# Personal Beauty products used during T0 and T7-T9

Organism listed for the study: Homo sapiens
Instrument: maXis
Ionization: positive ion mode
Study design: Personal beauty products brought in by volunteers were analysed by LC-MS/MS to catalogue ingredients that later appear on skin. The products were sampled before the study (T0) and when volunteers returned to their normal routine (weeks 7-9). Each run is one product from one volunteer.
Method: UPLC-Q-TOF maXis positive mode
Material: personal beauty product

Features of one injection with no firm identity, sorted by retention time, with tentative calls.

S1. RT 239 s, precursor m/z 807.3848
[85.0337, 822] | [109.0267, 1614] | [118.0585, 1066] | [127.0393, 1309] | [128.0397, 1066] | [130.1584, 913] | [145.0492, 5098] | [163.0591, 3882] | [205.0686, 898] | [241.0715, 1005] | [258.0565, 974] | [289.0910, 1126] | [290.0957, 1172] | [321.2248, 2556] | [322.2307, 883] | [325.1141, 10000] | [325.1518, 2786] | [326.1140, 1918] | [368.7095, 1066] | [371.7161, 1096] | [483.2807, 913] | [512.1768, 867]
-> Likely CCCCCCCCCCOC1OC(CO)C(OC2OC(CO)C(OC3OC(CO)C(OC4OC(CO)C(O)C(O)C4O)C(O)C3O)C(O)C2O)C(O)C1O or a close isomer (C34H62O21, [M+H]+). Estimated probability 0.71.
Ranked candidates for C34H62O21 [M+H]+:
- CCCCCCCCCCOC1OC(CO)C(OC2OC(CO)C(OC3OC(CO)C(OC4OC(CO)C(O)C(O)C4O)C(O)C3O)C(O)C2O)C(O)C1O: 0.71
- other: 0.29
Annotated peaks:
- 127.0393: C6H7O3+
- 145.0492: C6H9O4+
- 163.0591: C6H11O5+
- 241.0715: C11H13O6+
- 289.0910: C12H17O8+
- 321.2248: C16H33O6+
- 325.1141: C12H21O10+
- 325.1518: C13H25O9+
- 483.2807: C22H43O11+

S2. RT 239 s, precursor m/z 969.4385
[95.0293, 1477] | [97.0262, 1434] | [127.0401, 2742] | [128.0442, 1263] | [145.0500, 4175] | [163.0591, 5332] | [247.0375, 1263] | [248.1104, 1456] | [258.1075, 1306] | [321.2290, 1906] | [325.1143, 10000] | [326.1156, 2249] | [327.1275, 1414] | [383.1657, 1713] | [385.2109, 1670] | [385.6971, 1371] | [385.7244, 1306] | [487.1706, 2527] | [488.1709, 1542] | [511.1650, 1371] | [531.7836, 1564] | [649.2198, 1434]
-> Unassigned.

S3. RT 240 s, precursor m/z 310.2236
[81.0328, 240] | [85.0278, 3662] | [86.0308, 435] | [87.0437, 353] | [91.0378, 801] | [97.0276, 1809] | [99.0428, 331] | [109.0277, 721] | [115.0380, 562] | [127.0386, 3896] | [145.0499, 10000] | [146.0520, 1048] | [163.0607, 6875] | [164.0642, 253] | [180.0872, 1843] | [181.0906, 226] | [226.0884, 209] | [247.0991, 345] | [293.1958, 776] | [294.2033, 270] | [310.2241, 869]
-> [M+NH4]+ of C14H28O6; a weak lead is Octyl beta-D-glucopyranoside, CCCCCCCCOC1OC(CO)C(O)C(O)C1O or something close to it. Estimated probability 0.59.
Annotated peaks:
- 85.0278: C4H5O2+
- 91.0378: C3H7O3+
- 97.0276: C5H5O2+
- 109.0277: C6H5O2+
- 115.0380: C5H7O3+
- 127.0386: C6H7O3+
- 145.0499: C6H9O4+
- 163.0607: C6H11O5+
- 180.0872: C6H14NO5+
- 293.1958: C14H29O6+ (NH3 lost)
- 310.2241: C14H32NO6+ (precursor)

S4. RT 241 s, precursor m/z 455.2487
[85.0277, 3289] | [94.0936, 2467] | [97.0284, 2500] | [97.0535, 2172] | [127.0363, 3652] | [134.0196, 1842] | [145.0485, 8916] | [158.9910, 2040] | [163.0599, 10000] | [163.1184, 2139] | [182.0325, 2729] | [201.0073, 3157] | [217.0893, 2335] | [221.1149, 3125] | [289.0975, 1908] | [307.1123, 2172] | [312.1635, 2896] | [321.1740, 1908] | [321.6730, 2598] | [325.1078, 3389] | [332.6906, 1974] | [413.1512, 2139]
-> The ion is C20H39O11+. This scan alone may not settle the call. Some main peaks are unassigned, so the spectrum may be mixed.

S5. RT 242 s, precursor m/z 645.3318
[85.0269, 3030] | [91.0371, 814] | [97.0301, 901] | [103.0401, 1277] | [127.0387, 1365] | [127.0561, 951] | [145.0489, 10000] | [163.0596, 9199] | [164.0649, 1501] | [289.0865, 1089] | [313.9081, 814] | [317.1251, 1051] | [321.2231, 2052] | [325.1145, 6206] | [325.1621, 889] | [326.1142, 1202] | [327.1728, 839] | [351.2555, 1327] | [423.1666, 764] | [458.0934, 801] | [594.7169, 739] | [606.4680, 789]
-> Best ion formula, uncertain: C28H53O16+. Estimated probability 0.59.
Ranked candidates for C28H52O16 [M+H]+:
- CC(C)(C)C(C)(OC1OC(CO)C(O)C(OC2OC(CO)C(O)C(O)C2O)C1OC1OC(CO)C(O)C(O)C1O)C(C)(C)C: 0.18
- CCCCCCCCCCOC1OC(CO)C(OC2OC(CO)C(OC3OC(CO)C(O)C(O)C3O)C(O)C2O)C(O)C1O: 0.05
- other: 0.77
Annotated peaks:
- 85.0269: C4H5O2+
- 103.0401: C4H7O3+
- 127.0387: C6H7O3+
- 145.0489: C6H9O4+
- 163.0596: C6H11O5+
- 289.0865: C19H13O3+
- 317.1251: C14H21O8+
- 321.2231: C23H29O+
- 325.1145: C12H21O10+
- 325.1621: C17H25O6+
- 327.1728: C24H23O+
- 351.2555: C21H35O4+
- 423.1666: C14H31O14+

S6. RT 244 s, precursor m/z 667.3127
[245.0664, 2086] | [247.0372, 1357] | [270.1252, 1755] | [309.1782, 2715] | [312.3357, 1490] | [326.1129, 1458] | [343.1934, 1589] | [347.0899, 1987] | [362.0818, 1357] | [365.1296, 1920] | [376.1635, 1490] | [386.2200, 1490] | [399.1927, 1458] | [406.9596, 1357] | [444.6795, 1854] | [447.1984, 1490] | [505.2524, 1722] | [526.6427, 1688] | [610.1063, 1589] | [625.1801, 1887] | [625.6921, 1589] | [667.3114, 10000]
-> Best ion formula, uncertain: C28H52NaO16+. This ion alone may not settle the call.

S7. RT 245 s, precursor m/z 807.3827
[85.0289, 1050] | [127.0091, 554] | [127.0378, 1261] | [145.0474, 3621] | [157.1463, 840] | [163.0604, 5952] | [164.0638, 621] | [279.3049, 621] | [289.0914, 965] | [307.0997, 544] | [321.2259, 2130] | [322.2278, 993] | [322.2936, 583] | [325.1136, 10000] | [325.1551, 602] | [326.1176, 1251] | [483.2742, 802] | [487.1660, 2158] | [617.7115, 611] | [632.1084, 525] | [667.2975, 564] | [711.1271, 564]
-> Likely CCCCCCCCCCOC1OC(CO)C(OC2OC(CO)C(OC3OC(CO)C(OC4OC(CO)C(O)C(O)C4O)C(O)C3O)C(O)C2O)C(O)C1O or a close isomer (C34H62O21, [M+H]+). Estimated probability 0.71.
Ranked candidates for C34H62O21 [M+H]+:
- CCCCCCCCCCOC1OC(CO)C(OC2OC(CO)C(OC3OC(CO)C(OC4OC(CO)C(O)C(O)C4O)C(O)C3O)C(O)C2O)C(O)C1O: 0.71
- other: 0.29
Annotated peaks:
- 85.0289: C4H5O2+
- 127.0378: C6H7O3+
- 163.0604: C6H11O5+
- 279.3049: C20H39+
- 289.0914: C12H17O8+
- 307.0997: C12H19O9+
- 321.2259: C16H33O6+
- 325.1136: C12H21O10+
- 487.1660: C18H31O15+
- 667.2975: C26H51O19+

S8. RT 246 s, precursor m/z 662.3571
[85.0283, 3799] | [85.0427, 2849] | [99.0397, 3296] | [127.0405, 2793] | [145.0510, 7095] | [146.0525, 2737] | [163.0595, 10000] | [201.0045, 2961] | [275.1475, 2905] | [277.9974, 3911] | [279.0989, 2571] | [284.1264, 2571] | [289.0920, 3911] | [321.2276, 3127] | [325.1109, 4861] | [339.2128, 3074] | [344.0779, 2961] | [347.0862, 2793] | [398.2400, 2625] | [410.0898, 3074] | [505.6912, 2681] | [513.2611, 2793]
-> Best ion formula, uncertain: C28H56NO16+. Estimated probability 0.58.
Annotated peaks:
- 85.0283: C4H5O2+
- 163.0595: C6H11O5+
- 201.0045: C7H5O7+
- 275.1475: C13H23O6+
- 277.9974: C4H8NO13+
- 279.0989: C18H15O3+
- 284.1264: C17H18NO3+
- 289.0920: C12H17O8+
- 321.2276: C16H33O6+
- 325.1109: C12H21O10+
- 339.2128: C26H27+
- 344.0779: C17H14NO7+
- 398.2400: C17H36NO9+
